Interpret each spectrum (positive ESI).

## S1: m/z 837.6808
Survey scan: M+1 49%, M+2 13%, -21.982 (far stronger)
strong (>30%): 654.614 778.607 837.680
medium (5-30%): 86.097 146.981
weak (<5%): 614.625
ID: Probably SM 42:1;O2, C47H95N2O6P, as [M+Na]+. (p = 0.84). Eluted at 13.0 min. Energy setting: 25.
Fragment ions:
  86.097 C5H12N+
  146.981 C2H5NaO4P+
  654.614 C42H81NNaO2+
  778.607 C44H86NNaO6P+ (C3H9N lost)
  837.680 C47H95N2NaO6P+ (precursor)

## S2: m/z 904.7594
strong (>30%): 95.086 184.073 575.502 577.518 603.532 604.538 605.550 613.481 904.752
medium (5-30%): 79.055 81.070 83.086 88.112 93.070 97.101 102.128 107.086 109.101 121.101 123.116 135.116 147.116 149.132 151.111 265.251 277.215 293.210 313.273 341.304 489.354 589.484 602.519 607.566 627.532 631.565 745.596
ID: Small ions: 149.132 C11H17+, 135.116 C10H15+, 121.101 C9H13+, 109.101 C8H13+, 107.086 C8H11+, 102.128 C6H16N+, 97.101 C7H13+, 95.086 C7H11+, 93.070 C7H9+, 88.112 C5H14N+, 83.086 C6H11+, 81.070 C6H9+, 79.055 C6H7+. The spectrum may be mixed. Eluted at 12.9 min. Energy setting: 25.

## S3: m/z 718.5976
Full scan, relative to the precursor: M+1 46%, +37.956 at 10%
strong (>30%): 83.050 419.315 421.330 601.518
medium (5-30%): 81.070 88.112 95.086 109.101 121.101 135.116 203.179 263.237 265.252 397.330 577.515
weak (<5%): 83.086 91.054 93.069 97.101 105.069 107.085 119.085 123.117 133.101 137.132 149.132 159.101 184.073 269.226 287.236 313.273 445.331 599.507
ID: Likely formula C44H76O6 ([M+NH4]+, ion C44H80NO6+). (p = 0.75). Eluted at 12.8 min. Energy setting: 25.
Fragment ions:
  81.070 C6H9+
  83.050 C5H7O+
  83.086 C6H11+
  95.086 C7H11+
  97.101 C7H13+
  109.101 C8H13+
  121.101 C9H13+
  123.117 C9H15+
  135.116 C10H15+
  203.179 C15H23+
  263.237 C18H31O+
  265.252 C18H33O+
  397.330 C24H45O4+
  419.315 C26H43O4+
  421.330 C26H45O4+
  445.331 C28H45O4+
  601.518 C39H69O4+

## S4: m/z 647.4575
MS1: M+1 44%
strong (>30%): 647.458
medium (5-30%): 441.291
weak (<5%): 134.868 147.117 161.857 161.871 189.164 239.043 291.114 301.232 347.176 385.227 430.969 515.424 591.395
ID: Tentatively Irgafos 168, CC(C)(C)c1ccc(OP(Oc2ccc(C(C)(C)C)cc2C(C)(C)C)Oc2ccc(C(C)(C)C)cc2C(C)(C)C)c(C(C)(C)C)c1 (C42H63O3P, [M+H]+). (p = 0.59). Eluted at 13.0 min. Energy setting: 25.
Fragment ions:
  147.117 C11H15+
  189.164 C14H21+
  291.114 C16H20O3P+
  347.176 C20H28O3P+
  591.395 C38H56O3P+ (C4H8 lost)
  647.458 C42H64O3P+ (precursor)
Candidates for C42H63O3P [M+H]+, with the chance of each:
  Irgafos 168, CC(C)(C)c1ccc(OP(Oc2ccc(C(C)(C)C)cc2C(C)(C)C)Oc2ccc(C(C)(C)C)cc2C(C)(C)C)c(C(C)(C)C)c1 (59%)
  tris(3,5-ditert-butylphenyl) phosphite, CC(C)(C)c1cc(OP(Oc2cc(C(C)(C)C)cc(C(C)(C)C)c2)Oc2cc(C(C)(C)C)cc(C(C)(C)C)c2)cc(C(C)(C)C)c1 (4%)
  not listed (37%)

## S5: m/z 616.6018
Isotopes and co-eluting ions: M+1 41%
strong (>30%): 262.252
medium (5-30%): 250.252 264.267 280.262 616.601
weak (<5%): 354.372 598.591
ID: The ion is C41H78NO2+. This ion alone may not settle the call. Eluted at 12.9 min. Energy setting: 25.

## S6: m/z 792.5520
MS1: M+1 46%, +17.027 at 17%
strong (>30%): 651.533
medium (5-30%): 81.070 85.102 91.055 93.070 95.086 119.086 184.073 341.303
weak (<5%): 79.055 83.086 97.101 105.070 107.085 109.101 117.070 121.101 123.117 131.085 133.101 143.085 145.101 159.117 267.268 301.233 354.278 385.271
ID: The ion is C45H79NO8P+. Eluted at 13.0 min. Energy setting: 25.

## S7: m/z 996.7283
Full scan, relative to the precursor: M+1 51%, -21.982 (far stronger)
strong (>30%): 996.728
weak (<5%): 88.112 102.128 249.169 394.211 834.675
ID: Tentatively the lipid Hex2Cer 42:1;O2 (C54H103NO13, [M+Na]+). This ion alone may not settle the call. (p = 0.51). Eluted at 12.9 min. Energy setting: 25.
Fragment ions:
  88.112 C5H14N+
  102.128 C6H16N+
  249.169 C12H25O5+
  996.728 C54H103NNaO13+ (precursor)

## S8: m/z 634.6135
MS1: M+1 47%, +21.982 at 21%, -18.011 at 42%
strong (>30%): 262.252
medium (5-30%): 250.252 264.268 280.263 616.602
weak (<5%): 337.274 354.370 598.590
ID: The ion is C41H80NO3+. Eluted at 12.9 min. Energy setting: 25.

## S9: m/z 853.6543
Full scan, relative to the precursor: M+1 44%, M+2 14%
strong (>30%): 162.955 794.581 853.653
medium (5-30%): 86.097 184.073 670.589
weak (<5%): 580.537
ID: Probably SM 42:1;O2, C47H95N2O6P, as [M+K]+. This ion alone may not settle the call. (p = 0.75). Eluted at 13.0 min. Energy setting: 25.
Fragment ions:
  86.097 C5H12N+
  162.955 C2H5KO4P+
  794.581 C44H86KNO6P+ (C3H9N lost)
  853.653 C47H95KN2O6P+ (precursor)

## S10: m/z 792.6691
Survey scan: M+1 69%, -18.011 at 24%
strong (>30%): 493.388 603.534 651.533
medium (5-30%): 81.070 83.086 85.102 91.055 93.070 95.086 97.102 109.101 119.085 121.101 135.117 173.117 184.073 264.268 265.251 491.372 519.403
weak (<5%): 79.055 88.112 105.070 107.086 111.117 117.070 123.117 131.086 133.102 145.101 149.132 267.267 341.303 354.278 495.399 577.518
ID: The ion is C48H90NO7+. This scan alone may not settle the call. (p = 0.98). Eluted at 12.8 min. Energy setting: 25.
Fragment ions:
  79.055 C6H7+
  81.070 C6H9+
  83.086 C6H11+
  85.102 C6H13+
  91.055 C7H7+
  93.070 C7H9+
  95.086 C7H11+
  97.102 C7H13+
  109.101 C8H13+
  119.085 C9H11+
  121.101 C9H13+
  123.117 C9H15+
  131.086 C10H11+
  135.117 C10H15+
  173.117 C9H17O3+
  184.073 C9H12O4+•
  264.268 C18H34N+
  491.372 C30H51O5+
  493.388 C30H53O5+
  519.403 C32H55O5+
  603.534 C39H71O4+

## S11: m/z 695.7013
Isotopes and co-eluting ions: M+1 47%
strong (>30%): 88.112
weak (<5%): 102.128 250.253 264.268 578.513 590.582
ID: Candidate ion formulas, none certain: C44H91N2O3+ (62% of fragment height). Top candidate: [M+H]+ of C44H90N2O3. Under C44H91N2O3+: fragments: 250.253 C17H32N+, 88.112 C5H14N+. Eluted at 12.8 min. Energy setting: 25.

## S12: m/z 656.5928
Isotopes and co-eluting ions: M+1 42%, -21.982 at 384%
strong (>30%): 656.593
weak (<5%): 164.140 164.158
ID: Tentatively the lipid Cer 41:2;O2 (C41H79NO3, [M+Na]+). This ion alone may not settle the call. (p = 0.62). Eluted at 12.9 min. Energy setting: 25.
Fragment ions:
  164.140 C9H19NNa+
  656.593 C41H79NNaO3+ (precursor)

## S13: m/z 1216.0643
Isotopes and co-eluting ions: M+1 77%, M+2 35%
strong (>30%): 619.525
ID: The ion is C74H144NaO10+. This ion alone may not settle the call. Much of the strong signal is not assigned to this ion. Eluted at 13.0 min. Energy setting: 25.

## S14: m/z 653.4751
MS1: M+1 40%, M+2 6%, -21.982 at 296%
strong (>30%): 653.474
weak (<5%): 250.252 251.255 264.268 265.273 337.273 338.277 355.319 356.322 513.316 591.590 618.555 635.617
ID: The ion is C39H66NaO6+. This ion alone may not settle the call. Eluted at 12.8 min. Energy setting: 25.

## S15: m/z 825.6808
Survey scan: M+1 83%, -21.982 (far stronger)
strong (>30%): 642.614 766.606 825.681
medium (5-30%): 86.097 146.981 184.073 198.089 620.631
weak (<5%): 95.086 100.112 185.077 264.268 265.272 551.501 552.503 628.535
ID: Ion formula probably C46H95N2NaO6P+. (p = 0.65). Eluted at 12.9 min. Energy setting: 25.
Fragment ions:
  86.097 C5H12N+
  264.268 C18H34N+
  642.614 C41H81NNaO2+
  825.681 C46H95N2NaO6P+ (precursor)

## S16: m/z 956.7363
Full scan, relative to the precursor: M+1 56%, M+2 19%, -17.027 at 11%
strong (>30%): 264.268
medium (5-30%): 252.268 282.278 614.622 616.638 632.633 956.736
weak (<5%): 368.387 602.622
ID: Ion formula probably C54H102NO12+. This ion alone may not settle the call. Eluted at 12.9 min. Energy setting: 25.

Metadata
Mass spectrometer: Thermo Q Exactive Plus Orbitrap
Method: positive mode, reversed phase C18
Run type: pooled QC
Run details: chromatography: Reversed phase; ACQUITY UPLC CSH C18 (100 x 2.1mm,1.7um); material: Liver
Project: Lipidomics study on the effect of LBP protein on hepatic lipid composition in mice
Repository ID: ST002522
